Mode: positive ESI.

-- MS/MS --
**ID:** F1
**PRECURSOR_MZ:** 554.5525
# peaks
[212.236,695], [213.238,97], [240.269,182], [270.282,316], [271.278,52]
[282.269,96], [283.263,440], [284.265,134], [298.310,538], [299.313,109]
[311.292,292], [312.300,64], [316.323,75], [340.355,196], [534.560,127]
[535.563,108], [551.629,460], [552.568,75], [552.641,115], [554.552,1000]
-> Ion formula C35H72NO3+; adduct and structure open. RT 10.2 min.

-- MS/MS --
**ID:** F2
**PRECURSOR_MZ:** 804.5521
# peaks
[95.085,26], [120.965,46], [121.101,30], [146.982,636], [147.985,26]
[184.073,1000], [185.077,57], [207.997,451], [265.253,31], [284.000,78]
[599.503,187] C39H67O4+, [600.505,52], [601.518,85] C39H69O4+, [621.485,494], [622.490,190]
[623.499,92] C34H72O7P+, [660.604,38], [745.482,441] C43H70O8P+ loss of C3H9N, [746.481,196], [747.478,45]
[802.600,29], [804.553,580] C46H79NO8P+ precursor
-> Likely the lipid PC 38:7 (C46H78NO8P, [M+H]+). RT 10.2 min.

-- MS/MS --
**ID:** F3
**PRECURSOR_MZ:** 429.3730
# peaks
[95.086,44] C7H11+, [135.079,44], [137.095,46], [149.095,163] C10H13O+, [151.075,52] C9H11O2+
[159.118,43], [163.112,198] C11H15O+, [165.090,1000] C10H13O2+, [166.095,161], [167.069,93]
[175.111,101] C12H15O+, [177.090,241] C11H13O2+, [190.098,49], [191.106,237] C12H15O2+, [201.127,53] C14H17O+
[205.121,254] C13H17O2+, [206.125,45], [219.138,119] C14H19O2+, [233.154,54] C15H21O2+, [261.184,46] C17H25O2+
[275.200,37], [429.375,156] C29H49O2+ precursor
-> Ion C29H49O2+, likely [M+H]+ of C29H48O2; structure open. Likely class: Prenol lipids. RT 10.7 min.
Structure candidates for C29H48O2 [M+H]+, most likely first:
C=C(C)CCCC(C)CCCC(C)CCCC1(C)CCc2c(C)c(O)c(C)c(C)c2O1: 30%
C=C(C)C(CCC(C)CCCC(C)C)CCC1(C)CCc2c(C)c(O)c(C)c(C)c2O1: 3%
something else: 67%

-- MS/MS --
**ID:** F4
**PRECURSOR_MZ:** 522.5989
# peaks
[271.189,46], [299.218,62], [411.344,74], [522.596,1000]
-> Tentative composition C36H76N+. A better scan would help confirm this. RT 10.8 min.

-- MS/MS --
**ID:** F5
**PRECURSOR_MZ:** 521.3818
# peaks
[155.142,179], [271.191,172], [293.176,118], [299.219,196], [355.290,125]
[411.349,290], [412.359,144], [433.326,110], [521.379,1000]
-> Ion formula C29H54NaO6+; adduct and structure open. A better scan would help confirm this. RT 10.8 min.

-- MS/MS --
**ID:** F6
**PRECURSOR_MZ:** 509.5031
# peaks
[144.083,49], [225.230,41], [226.215,293] C14H28NO+, [253.262,80], [254.214,48]
[254.248,979] C16H32NO+, [255.248,163], [256.260,52], [271.274,180] C16H35N2O+, [272.275,37]
[281.296,146], [282.279,1000] C18H36NO+, [283.284,208], [284.278,40], [299.305,117] C18H39N2O+
[309.327,42], [310.314,219], [311.311,87], [336.800,34], [507.339,41]
[509.506,61] C32H65N2O2+ precursor
-> Tentatively N-[2-(tetradecanoylamino)ethyl]hexadecanamide, CCCCCCCCCCCCCCCC(=O)NCCNC(=O)CCCCCCCCCCCCC or a related isomer (C32H64N2O2, [M+H]+). RT 11.2 min.
Structure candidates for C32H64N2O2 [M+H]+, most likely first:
N-[2-(tetradecanoylamino)ethyl]hexadecanamide, CCCCCCCCCCCCCCCC(=O)NCCNC(=O)CCCCCCCCCCCCC: 50%
something else: 50%

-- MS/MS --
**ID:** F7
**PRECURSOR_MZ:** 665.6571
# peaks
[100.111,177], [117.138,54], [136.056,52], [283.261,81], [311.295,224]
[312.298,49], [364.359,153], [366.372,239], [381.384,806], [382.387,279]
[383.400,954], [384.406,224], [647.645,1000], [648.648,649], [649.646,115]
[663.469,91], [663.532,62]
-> Ion C42H85N2O3+, likely [M+H]+ of C42H84N2O3; structure open. RT 11.3 min.

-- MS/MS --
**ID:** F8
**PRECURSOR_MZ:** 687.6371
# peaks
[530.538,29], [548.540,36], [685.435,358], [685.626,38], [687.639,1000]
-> Ion formula C42H84N2NaO3+; adduct and structure open. Another ion of the same compound would help confirm this. RT 11.3 min.

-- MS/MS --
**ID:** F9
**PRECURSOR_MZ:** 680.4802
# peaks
[439.202,125] C26H32O4P+, [440.211,74], [495.263,1000] C30H40O4P+, [496.267,324], [497.268,43]
[551.329,959] C34H48O4P+, [552.329,325], [553.338,46], [607.392,860] C38H56O4P+ loss of C4H11N, [608.396,345]
[609.394,57], [663.453,553] C42H64O4P+ loss of NH3, [664.458,317] C42H65O4P+•, [665.460,87], [677.555,34]
[678.532,41]
-> Likely Tris(2,4-di-tert-butylphenyl)phosphate, CC(C)(C)c1ccc(OP(=O)(Oc2ccc(C(C)(C)C)cc2C(C)(C)C)Oc2ccc(C(C)(C)C)cc2C(C)(C)C)c(C(C)(C)C)c1 (C42H63O4P, [M+NH4]+). Likely class: Organic phosphoric acids and derivatives. RT 11.8 min.
Structure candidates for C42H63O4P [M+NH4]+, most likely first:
Tris(2,4-di-tert-butylphenyl)phosphate, CC(C)(C)c1ccc(OP(=O)(Oc2ccc(C(C)(C)C)cc2C(C)(C)C)Oc2ccc(C(C)(C)C)cc2C(C)(C)C)c(C(C)(C)C)c1: 80%
something else: 20%

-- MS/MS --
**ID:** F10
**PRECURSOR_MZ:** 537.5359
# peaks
[281.294,126] C18H37N2+, [282.279,1000] C18H36NO+, [283.282,195], [299.305,186] C18H39N2O+, [300.307,38]
[537.536,20] C34H69N2O2+ precursor
-> Tentatively N-[2-(hexadecanoylamino)ethyl]hexadecanamide, CCCCCCCCCCCCCCCC(=O)NCCNC(=O)CCCCCCCCCCCCCCC or a related isomer (C34H68N2O2, [M+H]+). Likely class: Fatty Acyls. RT 12.0 min.
Structure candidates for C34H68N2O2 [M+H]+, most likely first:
N-[2-(hexadecanoylamino)ethyl]hexadecanamide, CCCCCCCCCCCCCCCC(=O)NCCNC(=O)CCCCCCCCCCCCCCC: 68%
something else: 32%

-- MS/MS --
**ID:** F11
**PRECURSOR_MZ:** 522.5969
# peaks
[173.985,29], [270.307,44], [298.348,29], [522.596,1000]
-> Tentative composition C36H76N+. RT 12.6 min.

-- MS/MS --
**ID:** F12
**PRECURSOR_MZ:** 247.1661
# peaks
[83.060,25], [107.060,115] C6H7N2+, [124.087,1000] C6H10N3+, [125.089,45], [148.086,279] C8H10N3+ loss of C4H9N3
[149.089,35], [163.098,20], [165.113,77] C8H13N4+ loss of C4H6N2, [189.111,25]
-> Tentative composition C12H19N6+. RT 13.2 min.

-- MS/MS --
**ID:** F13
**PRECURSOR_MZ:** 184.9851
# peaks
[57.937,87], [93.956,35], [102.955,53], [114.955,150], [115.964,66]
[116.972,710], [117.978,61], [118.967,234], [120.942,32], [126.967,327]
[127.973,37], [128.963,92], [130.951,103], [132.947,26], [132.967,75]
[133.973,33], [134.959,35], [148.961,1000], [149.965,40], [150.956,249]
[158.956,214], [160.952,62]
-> Reads as inorganic or metal-containing ion. RT 13.2 min.

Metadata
Source given for the study: food metagenome
Acquired on: maXis
Study design: Food and beverage samples from Italy, including plants, insects, dairy and processed foods, were profiled by untargeted LC-MS/MS after ethanol-water extraction. The design is a survey of many food types, with no treatment groups.
Sample: method: C18 reverse phase, positive ESI, maXis Impact HD; material: low-fat blueberry yogurt; extract: ethanol-water (19:1); food source: complex
Dataset: GFOP - Food - Italy - Italy plate2
Tags: food, Italy
